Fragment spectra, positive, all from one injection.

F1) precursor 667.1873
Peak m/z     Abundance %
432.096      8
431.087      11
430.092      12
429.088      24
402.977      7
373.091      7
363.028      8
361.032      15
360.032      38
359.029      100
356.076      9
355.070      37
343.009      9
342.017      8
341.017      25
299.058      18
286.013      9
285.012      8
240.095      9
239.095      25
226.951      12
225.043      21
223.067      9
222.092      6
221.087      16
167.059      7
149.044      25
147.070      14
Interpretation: Likely siloxane background ion. Estimated probability 0.95. It comes off at 36.4 min.

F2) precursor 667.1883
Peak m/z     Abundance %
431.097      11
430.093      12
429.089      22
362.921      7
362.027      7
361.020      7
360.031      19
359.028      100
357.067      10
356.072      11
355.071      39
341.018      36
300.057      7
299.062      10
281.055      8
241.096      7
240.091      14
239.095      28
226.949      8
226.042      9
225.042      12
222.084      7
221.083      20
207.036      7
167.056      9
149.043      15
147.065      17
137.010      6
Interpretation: Likely siloxane background ion. Estimated probability 0.95. It comes off at 36.5 min.

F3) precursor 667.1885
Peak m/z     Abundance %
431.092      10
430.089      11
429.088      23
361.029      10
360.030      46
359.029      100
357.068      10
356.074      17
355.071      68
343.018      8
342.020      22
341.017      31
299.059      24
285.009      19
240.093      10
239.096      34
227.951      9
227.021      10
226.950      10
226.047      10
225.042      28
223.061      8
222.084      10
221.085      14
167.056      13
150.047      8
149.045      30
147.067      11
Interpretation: Likely siloxane background ion. Estimated probability 0.95. It comes off at 36.5 min.

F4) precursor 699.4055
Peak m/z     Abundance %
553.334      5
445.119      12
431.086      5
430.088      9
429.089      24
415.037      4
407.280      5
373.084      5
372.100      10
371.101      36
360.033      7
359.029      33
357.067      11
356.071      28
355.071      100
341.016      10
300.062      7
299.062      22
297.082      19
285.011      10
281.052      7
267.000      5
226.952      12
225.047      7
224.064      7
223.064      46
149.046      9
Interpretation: Likely siloxane background ion. Estimated probability 0.95. It comes off at 36.4 min.

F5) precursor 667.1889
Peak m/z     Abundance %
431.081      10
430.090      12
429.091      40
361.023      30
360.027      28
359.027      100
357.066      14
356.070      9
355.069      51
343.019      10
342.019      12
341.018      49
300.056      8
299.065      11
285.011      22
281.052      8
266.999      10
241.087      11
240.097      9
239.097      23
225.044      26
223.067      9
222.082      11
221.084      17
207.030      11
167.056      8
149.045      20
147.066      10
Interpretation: Likely siloxane background ion. Estimated probability 0.95. It comes off at 36.4 min.

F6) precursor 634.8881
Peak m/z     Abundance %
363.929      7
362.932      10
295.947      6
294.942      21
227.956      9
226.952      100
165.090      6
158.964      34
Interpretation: Likely inorganic or metal-containing ion. Estimated probability 0.80. It comes off at 36.5 min.

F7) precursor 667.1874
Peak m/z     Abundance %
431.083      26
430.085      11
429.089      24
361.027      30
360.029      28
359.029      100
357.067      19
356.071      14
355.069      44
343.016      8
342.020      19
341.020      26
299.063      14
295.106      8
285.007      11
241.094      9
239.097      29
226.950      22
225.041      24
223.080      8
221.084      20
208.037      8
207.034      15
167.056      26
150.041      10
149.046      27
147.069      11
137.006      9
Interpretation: Likely siloxane background ion. Estimated probability 0.95. It comes off at 36.4 min.

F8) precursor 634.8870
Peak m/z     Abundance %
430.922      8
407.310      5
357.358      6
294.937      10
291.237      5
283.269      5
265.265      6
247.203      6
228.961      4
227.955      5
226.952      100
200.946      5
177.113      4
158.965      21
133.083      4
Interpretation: Likely inorganic or metal-containing ion. Estimated probability 0.80. It comes off at 36.5 min.

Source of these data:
Organism or sample type: Pseudomonas aeruginosa
Acquired on: maXis
Preparation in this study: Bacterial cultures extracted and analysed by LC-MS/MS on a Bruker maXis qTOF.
Treatment: pyocyanin
Strain: PAO1 phzF2 transposon mutant
Genotype: phzF2 transposon insertion mutant
Dataset: Paeruginosa PAO1 - PhzF2 metabolomics
